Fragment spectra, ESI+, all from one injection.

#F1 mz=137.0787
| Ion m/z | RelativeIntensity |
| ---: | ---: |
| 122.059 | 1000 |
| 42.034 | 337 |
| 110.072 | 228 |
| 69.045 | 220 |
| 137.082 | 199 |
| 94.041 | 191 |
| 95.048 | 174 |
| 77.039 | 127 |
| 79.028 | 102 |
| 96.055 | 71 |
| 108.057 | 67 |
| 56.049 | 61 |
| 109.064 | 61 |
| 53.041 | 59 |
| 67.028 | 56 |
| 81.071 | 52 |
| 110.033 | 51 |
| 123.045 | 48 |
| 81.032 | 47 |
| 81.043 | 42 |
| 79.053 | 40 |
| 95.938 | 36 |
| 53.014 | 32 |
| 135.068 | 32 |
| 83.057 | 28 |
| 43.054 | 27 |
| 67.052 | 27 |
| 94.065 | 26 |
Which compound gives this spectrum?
Low-mass fragments fit 69.045 C3H5N2+, 56.049 C3H6N+.

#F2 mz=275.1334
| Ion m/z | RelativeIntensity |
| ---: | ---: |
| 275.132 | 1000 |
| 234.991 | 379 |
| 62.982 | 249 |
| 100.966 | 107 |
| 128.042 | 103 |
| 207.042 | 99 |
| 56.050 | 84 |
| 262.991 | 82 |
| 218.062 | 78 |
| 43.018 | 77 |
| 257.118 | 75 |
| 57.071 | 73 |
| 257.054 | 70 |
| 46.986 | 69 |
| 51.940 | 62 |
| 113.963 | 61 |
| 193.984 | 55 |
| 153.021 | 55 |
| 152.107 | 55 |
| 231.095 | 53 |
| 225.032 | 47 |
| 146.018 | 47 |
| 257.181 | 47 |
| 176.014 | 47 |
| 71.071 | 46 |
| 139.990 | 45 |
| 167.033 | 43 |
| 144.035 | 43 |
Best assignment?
Low-mass fragments fit 56.050 C3H6N+, 43.018 C2H3O+.

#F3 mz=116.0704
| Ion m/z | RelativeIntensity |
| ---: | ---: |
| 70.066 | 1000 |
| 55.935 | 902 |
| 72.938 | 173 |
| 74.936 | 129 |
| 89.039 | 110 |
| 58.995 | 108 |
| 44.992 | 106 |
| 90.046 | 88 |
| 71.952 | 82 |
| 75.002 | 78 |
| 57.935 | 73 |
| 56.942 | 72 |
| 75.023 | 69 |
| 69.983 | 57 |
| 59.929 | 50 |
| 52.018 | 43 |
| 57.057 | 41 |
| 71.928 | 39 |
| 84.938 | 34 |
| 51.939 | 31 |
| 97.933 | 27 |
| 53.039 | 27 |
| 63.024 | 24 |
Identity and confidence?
[M+H]+ of C5H9NO2, probably Proline, O=C(O)C1CCCN1. Much of the strong signal is not assigned to this ion.

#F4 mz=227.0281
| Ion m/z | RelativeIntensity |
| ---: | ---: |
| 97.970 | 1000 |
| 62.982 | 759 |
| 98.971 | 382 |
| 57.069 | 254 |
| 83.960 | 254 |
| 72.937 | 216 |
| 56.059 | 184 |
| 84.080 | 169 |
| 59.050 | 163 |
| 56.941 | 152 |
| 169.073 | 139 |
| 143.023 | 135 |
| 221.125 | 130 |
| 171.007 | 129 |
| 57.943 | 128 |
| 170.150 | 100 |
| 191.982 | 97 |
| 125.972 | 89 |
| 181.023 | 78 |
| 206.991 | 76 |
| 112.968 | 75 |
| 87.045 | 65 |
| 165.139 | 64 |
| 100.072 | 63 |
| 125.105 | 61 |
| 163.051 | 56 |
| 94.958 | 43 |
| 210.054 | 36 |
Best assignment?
Unassigned.

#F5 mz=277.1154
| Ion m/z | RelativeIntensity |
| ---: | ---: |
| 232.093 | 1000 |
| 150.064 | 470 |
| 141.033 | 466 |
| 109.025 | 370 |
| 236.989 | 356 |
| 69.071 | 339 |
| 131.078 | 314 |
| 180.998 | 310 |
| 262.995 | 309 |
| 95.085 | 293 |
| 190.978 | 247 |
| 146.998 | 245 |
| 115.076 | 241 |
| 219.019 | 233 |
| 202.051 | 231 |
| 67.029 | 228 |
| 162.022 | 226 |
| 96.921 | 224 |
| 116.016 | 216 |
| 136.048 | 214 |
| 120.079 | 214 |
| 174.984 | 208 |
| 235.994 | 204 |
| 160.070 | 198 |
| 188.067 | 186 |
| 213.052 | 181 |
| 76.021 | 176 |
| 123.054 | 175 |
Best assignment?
Precursor loses CH3NO to 232.093. Low-mass fragments fit 95.085 C7H11+, 67.029 C3H3N2+.

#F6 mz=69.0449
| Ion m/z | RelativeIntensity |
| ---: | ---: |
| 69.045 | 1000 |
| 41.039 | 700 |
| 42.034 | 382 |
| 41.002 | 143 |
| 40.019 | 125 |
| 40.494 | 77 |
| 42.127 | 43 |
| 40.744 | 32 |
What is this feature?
Likely formula C3H4N2 ([M+H]+, ion C3H5N2+).

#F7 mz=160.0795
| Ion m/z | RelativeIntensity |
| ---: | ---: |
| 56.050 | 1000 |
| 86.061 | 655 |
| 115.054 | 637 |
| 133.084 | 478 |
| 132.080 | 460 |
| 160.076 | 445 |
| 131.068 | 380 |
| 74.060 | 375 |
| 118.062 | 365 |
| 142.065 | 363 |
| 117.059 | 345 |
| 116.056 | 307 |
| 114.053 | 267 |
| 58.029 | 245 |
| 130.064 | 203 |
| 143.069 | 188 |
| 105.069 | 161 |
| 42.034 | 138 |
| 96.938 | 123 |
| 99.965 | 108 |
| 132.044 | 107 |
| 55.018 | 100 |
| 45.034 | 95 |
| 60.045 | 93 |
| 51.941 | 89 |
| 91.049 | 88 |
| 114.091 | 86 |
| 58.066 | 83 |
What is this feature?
Low-mass fragments fit 56.050 C3H6N+, 55.018 C3H3O+, 42.034 C2H4N+.

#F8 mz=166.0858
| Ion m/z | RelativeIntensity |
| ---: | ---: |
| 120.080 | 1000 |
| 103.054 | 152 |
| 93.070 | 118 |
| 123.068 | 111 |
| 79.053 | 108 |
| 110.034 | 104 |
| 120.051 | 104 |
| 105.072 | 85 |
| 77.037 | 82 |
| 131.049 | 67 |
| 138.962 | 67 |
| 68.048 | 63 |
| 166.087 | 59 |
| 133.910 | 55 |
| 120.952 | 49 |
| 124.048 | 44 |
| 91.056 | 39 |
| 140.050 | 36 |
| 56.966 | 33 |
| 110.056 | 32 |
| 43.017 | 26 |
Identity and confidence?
Likely formula C9H11NO2 ([M+H]+, ion C9H12NO2+). Estimated probability 0.90.
Fragment ions: 68.048 C4H6N+ (C5H6O2 lost) | 93.070 C7H9+ (C2H3NO2 lost) | 103.054 C8H7+ (CH5NO2 lost) | 120.080 C8H10N+ (CH2O2 lost) | 123.068 C7H9NO+• | 131.049 C9H7O+ (H2O + NH3 lost) | 166.087 C9H12NO2+ precursor
Chance of each structure for C9H11NO2 [M+H]+: Phenylalanine, NC(Cc1ccccc1)C(=O)O 0.16 | something else 0.84

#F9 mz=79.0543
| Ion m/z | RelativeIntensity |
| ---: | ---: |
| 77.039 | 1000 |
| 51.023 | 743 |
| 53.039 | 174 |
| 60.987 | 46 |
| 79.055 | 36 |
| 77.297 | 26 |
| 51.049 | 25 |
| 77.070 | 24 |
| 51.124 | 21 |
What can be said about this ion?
Ion formula probably C6H7+.

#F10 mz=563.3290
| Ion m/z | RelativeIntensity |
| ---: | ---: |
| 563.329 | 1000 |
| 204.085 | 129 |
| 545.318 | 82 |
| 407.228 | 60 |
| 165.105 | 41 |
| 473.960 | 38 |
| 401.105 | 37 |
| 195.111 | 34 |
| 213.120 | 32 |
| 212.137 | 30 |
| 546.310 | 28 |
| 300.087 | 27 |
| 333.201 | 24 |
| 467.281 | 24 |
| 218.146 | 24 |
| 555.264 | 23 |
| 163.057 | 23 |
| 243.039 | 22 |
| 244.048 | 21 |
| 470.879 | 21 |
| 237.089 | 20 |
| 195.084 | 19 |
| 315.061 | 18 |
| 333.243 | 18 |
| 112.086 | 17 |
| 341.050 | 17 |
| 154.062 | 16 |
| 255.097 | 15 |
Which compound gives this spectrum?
Precursor loses H2O to 545.318.

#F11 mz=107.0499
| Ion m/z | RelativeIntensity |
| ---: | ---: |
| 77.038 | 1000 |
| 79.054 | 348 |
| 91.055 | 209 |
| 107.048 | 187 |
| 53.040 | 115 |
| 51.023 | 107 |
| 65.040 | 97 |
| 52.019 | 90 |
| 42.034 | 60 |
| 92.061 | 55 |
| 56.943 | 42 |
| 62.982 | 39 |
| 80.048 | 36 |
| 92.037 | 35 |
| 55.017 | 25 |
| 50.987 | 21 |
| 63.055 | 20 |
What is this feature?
Precursor loses CO to 79.054, CH2O to 77.038. Low-mass fragments fit 79.054 C6H7+, 77.038 C6H5+, 51.023 C4H3+.

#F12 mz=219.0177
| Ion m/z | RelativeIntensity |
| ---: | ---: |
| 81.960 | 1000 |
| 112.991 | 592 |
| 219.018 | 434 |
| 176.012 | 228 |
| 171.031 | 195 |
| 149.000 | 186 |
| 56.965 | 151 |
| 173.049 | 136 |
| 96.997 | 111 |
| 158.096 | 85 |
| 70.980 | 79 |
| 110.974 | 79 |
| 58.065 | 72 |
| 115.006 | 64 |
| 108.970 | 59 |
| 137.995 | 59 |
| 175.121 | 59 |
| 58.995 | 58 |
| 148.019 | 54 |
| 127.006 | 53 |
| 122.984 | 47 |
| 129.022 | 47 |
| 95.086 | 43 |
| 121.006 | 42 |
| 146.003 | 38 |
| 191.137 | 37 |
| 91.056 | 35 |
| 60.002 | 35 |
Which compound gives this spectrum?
Reads as calcium adduct ion (CaC7H10NO3Na+). Estimated probability 0.55.

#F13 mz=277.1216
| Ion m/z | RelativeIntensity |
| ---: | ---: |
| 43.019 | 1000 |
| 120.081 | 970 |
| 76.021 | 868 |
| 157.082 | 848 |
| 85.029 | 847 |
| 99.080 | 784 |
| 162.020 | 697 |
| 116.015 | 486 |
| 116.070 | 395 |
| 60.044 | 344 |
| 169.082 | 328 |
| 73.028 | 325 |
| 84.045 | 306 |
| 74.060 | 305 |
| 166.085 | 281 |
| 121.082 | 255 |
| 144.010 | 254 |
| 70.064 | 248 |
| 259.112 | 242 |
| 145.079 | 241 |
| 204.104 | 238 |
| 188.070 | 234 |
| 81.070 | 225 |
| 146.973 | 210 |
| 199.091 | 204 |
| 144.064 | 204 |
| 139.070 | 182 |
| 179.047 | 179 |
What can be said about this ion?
Ion formula probably C11H21N2O4S+. Estimated probability 0.60.
Fragment ions: 43.019 C2H3O+ | 60.044 C2H6NO+ | 73.028 C3H5O2+ | 74.060 C3H8NO+ | 76.021 C2H6NS+ | 81.070 C6H9+ | 84.045 C4H6NO+ | 85.029 C4H5O2+ | 99.080 C6H11O+ | 116.070 C5H10NO2+ | 120.081 C8H10N+ | 144.010 C5H6NO2S+ | 145.079 C6H13N2S+ | 166.085 C9H12NO2+ | 204.104 C9H18NO2S+ (C2H3NO2 lost)
Chance of each structure for C11H20N2O4S [M+H]+: CCCCCC(=O)NC(CS)C(=O)NCC(=O)O (in silico) 0.11 | CC(C)(CO)C(O)C(=O)NCCC(=O)NC=CS 0.04 | something else 0.85

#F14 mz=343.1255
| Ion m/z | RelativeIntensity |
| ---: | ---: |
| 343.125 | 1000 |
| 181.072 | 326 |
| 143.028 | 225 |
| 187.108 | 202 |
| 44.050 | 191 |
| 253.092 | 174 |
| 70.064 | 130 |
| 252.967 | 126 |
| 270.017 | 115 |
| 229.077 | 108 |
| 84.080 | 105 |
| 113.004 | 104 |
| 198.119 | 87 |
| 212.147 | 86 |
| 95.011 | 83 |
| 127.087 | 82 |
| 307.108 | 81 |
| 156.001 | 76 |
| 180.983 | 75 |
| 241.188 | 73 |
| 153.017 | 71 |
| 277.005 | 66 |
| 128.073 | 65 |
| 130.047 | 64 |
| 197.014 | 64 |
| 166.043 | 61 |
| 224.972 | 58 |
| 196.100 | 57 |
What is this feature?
Precursor loses C6H10O5 to 181.072. Low-mass fragments fit 127.087 C6H11N2O+.

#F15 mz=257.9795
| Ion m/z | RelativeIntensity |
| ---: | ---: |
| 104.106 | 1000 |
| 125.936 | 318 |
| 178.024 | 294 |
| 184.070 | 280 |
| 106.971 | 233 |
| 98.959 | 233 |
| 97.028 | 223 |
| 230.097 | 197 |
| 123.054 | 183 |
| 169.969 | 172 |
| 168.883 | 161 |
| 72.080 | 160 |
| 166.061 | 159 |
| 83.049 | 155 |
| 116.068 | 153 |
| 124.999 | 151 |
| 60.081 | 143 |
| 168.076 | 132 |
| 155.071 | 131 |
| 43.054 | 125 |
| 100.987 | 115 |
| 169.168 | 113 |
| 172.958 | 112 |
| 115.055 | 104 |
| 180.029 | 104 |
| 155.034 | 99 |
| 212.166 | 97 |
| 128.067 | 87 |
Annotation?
Precursor loses SO3 to 178.024, C5H8O4 to 125.936. Low-mass fragments fit 43.054 C3H7+.

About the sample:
Organism: Homo sapiens
Mass spectrometer: 6545 Q-TOF LC/MS
Data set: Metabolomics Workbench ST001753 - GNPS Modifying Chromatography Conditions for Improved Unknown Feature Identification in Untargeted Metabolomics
